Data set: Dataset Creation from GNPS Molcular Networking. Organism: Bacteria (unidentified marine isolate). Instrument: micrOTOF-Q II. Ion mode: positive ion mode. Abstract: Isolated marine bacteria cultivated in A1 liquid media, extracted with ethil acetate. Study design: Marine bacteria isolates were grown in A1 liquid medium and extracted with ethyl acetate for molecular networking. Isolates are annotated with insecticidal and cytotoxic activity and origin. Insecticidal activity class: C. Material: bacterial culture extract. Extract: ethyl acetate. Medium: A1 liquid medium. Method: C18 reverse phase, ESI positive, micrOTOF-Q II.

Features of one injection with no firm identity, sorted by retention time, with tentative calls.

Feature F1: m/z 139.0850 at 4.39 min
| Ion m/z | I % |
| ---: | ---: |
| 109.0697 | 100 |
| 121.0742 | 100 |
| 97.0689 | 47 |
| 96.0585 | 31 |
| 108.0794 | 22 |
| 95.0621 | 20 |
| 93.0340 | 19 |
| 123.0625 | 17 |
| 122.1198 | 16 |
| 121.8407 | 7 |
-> Best ion formula, uncertain: C7H11N2O+. A better scan would help confirm this. Some main peaks are unassigned, so the spectrum may be mixed.

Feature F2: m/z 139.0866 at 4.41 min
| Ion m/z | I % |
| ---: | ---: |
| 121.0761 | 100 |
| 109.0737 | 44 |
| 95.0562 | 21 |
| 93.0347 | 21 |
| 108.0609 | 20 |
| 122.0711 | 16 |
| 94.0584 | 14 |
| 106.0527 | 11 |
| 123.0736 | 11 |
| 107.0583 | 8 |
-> Likely formula C7H10N2O ([M+H]+, ion C7H11N2O+).
Fragment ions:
121.0761 C7H9N2+ (loss of H2O)
109.0737 C6H9N2+ (loss of CH2O)
107.0583 C6H7N2+ (loss of CH4O)
93.0347 C6H5O+ (loss of CH6N2)

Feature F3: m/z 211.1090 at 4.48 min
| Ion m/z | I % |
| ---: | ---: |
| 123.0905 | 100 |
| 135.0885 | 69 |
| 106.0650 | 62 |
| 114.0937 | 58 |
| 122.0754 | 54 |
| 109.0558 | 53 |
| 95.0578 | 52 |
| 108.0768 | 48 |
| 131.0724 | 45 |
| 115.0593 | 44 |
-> Ranked ion formulas (unconfirmed): C10H15N2O3+ (28% of fragment height). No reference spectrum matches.

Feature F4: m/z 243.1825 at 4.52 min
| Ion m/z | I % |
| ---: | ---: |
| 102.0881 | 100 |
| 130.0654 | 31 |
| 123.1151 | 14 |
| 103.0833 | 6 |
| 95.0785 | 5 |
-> Ranked ion formulas (unconfirmed): C11H23N4O2+ (65% of fragment height). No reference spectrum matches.

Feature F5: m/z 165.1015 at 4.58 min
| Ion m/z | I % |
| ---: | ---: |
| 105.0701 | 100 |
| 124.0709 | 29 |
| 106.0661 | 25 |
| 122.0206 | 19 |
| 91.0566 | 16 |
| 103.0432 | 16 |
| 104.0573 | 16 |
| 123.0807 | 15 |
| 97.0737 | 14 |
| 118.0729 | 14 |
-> Ranked ion formulas (unconfirmed): C9H13N2O+ (47% of fragment height). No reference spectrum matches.

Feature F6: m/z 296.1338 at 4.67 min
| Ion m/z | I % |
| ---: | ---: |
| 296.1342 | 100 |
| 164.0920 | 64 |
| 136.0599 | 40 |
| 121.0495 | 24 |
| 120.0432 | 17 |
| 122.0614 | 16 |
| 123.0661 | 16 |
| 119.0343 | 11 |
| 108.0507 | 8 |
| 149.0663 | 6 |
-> Neutral losses: C5H8O4 to 164.0920. No confident formula. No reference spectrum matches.

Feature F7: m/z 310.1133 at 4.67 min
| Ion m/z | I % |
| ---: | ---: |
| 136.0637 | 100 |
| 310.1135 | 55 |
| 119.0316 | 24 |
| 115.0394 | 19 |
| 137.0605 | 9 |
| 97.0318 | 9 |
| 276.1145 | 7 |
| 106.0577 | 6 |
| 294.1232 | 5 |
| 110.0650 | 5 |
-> Likely formula C12H15N5O5 ([M+H]+, ion C12H16N5O5+). Class: Purine nucleosides.
Possible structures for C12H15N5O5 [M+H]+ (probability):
CC(=O)OCC1OC(n2cnc3c(N)ncnc32)C(O)C1O, p=0.14
CC(=O)OC1C(O)C(CO)OC1n1cnc2c(N)ncnc21, p=0.13
Nc1ncnc2c1ncn2C1OC(CO)C(O)C1OCC=O, p=0.11
CCOC(=O)C1OC(n2cnc3c(N)ncnc32)C(O)C1O, p=0.07
Nc1ncnc2c1ncn2C1OC(CCC(=O)O)C(O)C1O, p=0.03
not listed, p=0.52
Fragment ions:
310.1135 precursor
137.0605 C8H9O2+ (loss of C4H7N5O3)
115.0394 C5H7O3+ (loss of C7H9N5O2)

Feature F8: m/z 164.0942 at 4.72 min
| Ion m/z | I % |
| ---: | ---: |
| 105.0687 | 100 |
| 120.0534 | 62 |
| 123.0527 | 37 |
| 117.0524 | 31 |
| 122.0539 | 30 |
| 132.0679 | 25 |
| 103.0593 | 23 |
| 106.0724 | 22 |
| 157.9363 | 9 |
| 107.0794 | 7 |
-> Neutral losses: CH4O to 132.0679. No confident formula. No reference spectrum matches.

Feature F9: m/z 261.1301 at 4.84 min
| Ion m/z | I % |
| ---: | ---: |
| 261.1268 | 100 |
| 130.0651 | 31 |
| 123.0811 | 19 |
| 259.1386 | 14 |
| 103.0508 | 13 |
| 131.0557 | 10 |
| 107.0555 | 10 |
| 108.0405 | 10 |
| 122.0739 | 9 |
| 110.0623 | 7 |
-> No confident formula. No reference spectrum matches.

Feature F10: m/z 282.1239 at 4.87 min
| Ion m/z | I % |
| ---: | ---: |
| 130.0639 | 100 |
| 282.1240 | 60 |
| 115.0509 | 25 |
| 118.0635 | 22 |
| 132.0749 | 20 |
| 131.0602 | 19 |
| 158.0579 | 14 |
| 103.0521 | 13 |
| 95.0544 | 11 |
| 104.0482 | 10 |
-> Likely formula C16H15N3O2 ([M+H]+, ion C16H16N3O2+).
Fragment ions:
282.1240 precursor
158.0579 C10H8NO+ (loss of C6H8N2O)
132.0749 C4H10N3O2+ (loss of C12H6)
131.0602 C8H7N2+ (loss of C8H9NO2)
130.0639 C9H8N+ (loss of C7H8N2O2)
118.0635 C8H8N+ (loss of C8H8N2O2)
115.0509 C4H7N2O2+ (loss of C12H9N)
104.0482 C7H6N+ (loss of C9H10N2O2)
103.0521 C8H7+ (loss of C8H9N3O2)

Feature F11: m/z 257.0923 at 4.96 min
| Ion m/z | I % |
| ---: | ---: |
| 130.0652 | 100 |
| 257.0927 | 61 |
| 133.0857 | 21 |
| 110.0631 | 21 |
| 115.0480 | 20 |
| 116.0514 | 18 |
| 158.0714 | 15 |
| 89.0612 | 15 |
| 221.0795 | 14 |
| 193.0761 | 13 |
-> Neutral losses: CH2O2 + H2O to 193.0761. Low-mass fragments fit 115.0480 C4H7N2O2+, 89.0612 C4H9O2+. No confident formula. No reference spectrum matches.

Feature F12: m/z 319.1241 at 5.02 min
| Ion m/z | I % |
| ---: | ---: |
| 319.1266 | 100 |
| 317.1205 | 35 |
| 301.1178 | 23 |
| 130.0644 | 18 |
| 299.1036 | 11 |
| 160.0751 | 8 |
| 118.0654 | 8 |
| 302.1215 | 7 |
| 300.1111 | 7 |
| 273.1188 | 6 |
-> Neutral losses: CH2O2 to 273.1188. No confident formula. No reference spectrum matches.

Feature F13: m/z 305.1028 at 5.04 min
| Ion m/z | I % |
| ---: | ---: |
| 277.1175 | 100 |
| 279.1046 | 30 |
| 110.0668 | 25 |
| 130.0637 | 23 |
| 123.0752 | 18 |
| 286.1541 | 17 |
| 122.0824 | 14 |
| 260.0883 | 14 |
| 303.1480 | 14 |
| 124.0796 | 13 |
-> No confident formula. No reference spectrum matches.

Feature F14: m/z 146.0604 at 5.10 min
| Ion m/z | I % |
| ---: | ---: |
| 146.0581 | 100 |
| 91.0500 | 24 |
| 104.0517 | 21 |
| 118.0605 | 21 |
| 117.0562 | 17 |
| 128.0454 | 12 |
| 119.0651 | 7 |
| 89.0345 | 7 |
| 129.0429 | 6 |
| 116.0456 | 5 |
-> Best ion formula, uncertain: C9H8NO+. A better scan would help confirm this.

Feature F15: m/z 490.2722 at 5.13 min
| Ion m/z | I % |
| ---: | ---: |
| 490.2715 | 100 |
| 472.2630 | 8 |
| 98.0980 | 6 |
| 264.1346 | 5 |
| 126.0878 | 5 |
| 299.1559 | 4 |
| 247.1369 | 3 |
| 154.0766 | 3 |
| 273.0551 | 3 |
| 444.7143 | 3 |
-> Neutral losses: H2O to 472.2630. No confident formula. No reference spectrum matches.

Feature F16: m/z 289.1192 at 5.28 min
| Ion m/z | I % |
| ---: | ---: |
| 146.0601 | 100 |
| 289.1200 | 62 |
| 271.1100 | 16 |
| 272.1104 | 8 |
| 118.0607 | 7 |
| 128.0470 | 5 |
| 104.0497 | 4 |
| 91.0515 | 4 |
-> Best ion formula, uncertain: C15H17N2O4+.
Fragment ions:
289.1200 precursor
146.0601 C9H8NO+ (loss of C6H9NO3)
104.0497 C7H6N+ (loss of C8H11NO4)
91.0515 C2H7N2O2+ (loss of C13H10O2)

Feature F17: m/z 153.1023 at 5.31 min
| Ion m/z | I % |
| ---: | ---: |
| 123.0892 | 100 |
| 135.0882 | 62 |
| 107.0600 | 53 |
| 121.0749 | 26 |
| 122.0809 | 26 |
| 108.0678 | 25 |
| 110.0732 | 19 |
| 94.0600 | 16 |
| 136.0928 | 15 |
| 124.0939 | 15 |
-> Likely formula C8H12N2O ([M+H]+, ion C8H13N2O+). A better scan would help confirm this.
Fragment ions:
123.0892 C7H11N2+ (loss of CH2O)
121.0749 C7H9N2+ (loss of CH4O)
107.0600 C6H7N2+ (loss of C2H6O)

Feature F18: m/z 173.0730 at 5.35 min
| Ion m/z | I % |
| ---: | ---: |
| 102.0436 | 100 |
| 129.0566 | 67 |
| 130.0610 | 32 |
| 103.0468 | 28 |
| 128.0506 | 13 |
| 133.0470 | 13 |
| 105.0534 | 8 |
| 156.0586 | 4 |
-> Neutral losses: CH3NO to 128.0506. No confident formula. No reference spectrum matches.

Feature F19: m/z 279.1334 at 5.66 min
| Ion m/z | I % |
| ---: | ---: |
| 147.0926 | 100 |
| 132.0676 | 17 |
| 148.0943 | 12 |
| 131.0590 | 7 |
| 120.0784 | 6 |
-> Likely alpha-ribazole, Cc1cc2ncn(C3OC(CO)C(O)C3O)c2cc1C (C14H18N2O4, [M+H]+). Class: Nucleoside and nucleotide analogues.
Possible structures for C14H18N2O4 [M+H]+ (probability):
alpha-ribazole, Cc1cc2ncn(C3OC(CO)C(O)C3O)c2cc1C, p=0.81
not listed, p=0.19
Fragment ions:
147.0926 C9H11N2+ (loss of C5H8O4)
131.0590 C8H7N2+ (loss of C6H12O4)
120.0784 C8H10N+ (loss of C6H9NO4)

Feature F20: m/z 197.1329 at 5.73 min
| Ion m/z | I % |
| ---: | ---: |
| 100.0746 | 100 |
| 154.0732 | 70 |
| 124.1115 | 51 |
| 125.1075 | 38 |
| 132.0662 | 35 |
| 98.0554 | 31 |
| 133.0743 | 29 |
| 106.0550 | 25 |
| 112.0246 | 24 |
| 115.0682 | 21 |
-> No confident formula. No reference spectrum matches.

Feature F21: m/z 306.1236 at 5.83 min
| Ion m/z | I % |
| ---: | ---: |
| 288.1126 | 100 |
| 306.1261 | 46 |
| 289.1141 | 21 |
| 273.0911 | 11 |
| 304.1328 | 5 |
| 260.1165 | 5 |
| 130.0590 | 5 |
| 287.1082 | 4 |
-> Best ion formula, uncertain: C18H16N3O2+.
Fragment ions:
288.1126 C18H14N3O+ (loss of H2O)
260.1165 C17H14N3+ (loss of CH2O2)
130.0590 C4H8N3O2+ (loss of C14H8)

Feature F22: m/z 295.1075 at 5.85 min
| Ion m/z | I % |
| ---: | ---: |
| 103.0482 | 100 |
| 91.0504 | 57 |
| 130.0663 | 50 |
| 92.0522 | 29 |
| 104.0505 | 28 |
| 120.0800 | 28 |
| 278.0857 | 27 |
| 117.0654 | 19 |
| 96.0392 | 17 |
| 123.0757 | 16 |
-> Low-mass fragments fit 103.0482 C3H7N2O2+. Ranked ion formulas (unconfirmed): C17H15N2O3+ (62% of fragment height). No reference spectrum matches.

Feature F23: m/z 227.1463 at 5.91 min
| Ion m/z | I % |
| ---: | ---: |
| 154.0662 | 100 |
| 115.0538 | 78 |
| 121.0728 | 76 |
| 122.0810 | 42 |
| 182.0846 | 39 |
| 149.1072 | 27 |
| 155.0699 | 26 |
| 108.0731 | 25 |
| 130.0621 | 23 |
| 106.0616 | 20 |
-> No confident formula. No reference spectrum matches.

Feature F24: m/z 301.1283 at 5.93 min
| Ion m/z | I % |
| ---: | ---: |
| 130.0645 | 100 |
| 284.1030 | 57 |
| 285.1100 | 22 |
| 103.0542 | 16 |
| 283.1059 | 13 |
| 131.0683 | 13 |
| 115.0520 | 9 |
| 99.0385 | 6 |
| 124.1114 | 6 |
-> Ranked ion formulas (unconfirmed): C15H17N4O3+ (73% of fragment height). Top candidate: [M+H]+ of C15H16N4O3. Under C15H17N4O3+: fragment formulas: 284.1030 C15H14N3O3+, 130.0645 C9H8N+, 115.0520 C9H7+, 103.0542 C8H7+. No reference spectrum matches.

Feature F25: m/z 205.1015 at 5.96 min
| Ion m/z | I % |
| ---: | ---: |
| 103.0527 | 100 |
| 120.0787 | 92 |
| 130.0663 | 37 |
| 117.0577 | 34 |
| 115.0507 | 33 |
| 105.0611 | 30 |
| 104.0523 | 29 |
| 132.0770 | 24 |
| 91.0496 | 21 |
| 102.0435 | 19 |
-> The ion at 103.0527 would be the monomer if this is a proton-bound dimer. Ranked ion formulas (unconfirmed): C8H17N2O2S+ (76% of fragment height). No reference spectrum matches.

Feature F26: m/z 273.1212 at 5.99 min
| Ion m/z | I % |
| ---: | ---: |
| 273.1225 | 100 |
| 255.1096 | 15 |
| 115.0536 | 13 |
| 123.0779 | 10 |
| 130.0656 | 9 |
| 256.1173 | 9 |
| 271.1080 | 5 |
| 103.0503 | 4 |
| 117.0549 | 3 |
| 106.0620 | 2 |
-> Neutral losses: H2O to 255.1096. No confident formula. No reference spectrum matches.

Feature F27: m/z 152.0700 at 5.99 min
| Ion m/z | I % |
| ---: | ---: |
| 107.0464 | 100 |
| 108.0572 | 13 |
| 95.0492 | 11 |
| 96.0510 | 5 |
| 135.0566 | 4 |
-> The ion is C8H10NO2+. Some main peaks are unassigned, so the spectrum may be mixed.

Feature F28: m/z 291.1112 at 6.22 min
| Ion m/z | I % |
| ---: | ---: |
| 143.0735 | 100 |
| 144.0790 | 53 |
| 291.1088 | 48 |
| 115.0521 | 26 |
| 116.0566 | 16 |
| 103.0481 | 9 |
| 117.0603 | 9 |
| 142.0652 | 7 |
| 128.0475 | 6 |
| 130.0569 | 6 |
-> Best ion formula, uncertain: C18H15N2O2+.
Possible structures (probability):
O=C1c2ccccc2C(=O)N1CCc1c[nH]c2ccccc12 as [M+H]+, p=0.12
2-[2-(1H-indol-3-yl)ethylcarbamoyl]benzoic acid, O=C(O)c1ccccc1C(=O)NCCc1c[nH]c2ccccc12 as [M+H-H2O]+, p=0.04
not listed, p=0.84
Fragment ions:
291.1088 precursor
144.0790 C10H10N+ (loss of C8H5NO2)
142.0652 C10H8N+ (loss of C8H7NO2)
128.0475 C9H6N+ (loss of C9H9NO2)
115.0521 C9H7+ (loss of C9H8N2O2)
103.0481 C3H7N2O2+ (loss of C15H8)

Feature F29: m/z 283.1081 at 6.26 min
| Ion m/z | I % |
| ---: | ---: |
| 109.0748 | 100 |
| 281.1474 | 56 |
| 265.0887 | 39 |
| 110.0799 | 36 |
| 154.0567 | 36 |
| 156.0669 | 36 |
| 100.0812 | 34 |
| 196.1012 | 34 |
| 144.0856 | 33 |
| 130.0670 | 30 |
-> The ion is C16H15N2O3+. This ion alone may not settle the call.

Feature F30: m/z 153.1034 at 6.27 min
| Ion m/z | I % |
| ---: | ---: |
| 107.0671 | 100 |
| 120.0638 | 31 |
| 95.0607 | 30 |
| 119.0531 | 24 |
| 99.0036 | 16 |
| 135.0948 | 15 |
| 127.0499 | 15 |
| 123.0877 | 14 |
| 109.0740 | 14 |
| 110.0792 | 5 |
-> Low-mass fragments fit 95.0607 C5H7N2+. No confident formula. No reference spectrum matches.

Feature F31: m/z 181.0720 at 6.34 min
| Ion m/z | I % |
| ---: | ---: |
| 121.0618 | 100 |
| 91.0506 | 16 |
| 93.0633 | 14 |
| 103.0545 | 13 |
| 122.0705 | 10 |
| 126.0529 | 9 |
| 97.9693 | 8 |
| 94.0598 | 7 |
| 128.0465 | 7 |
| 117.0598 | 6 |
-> Ranked ion formulas (unconfirmed): C7H9N4O2+ (48% of fragment height). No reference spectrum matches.

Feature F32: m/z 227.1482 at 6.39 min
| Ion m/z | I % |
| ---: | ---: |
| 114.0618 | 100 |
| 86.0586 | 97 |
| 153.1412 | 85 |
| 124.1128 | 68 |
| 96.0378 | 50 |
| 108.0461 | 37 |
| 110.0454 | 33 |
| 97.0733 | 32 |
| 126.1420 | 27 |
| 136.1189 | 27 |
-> Low-mass fragments fit 86.0586 C4H8NO+. No confident formula. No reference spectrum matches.

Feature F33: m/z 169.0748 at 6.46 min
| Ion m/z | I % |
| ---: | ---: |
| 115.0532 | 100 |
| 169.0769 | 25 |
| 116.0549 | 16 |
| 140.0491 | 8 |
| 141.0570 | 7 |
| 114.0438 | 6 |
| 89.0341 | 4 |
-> Tentatively Norharman, c1ccc2c(c1)[nH]c1cnccc12 (C11H8N2, [M+H]+). Class: Indoles and derivatives.
Possible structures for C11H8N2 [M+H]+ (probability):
Norharman, c1ccc2c(c1)[nH]c1cnccc12, p=0.59
5-Carboline, c1ccc2c(c1)[nH]c1ccncc12, p=0.05
not listed, p=0.36
Fragment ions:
169.0769 precursor
140.0491 C10H6N+ (loss of CH3N)
115.0532 C9H7+ (loss of C2H2N2)

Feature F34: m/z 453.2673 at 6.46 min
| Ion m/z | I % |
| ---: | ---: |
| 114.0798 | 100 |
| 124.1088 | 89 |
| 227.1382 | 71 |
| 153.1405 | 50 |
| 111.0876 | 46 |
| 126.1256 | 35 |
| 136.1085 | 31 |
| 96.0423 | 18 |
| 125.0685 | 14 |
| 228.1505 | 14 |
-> The ion at 227.1382 would be the monomer if this is a proton-bound dimer. Low-mass fragments fit 126.1256 C8H16N+. No confident formula. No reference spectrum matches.
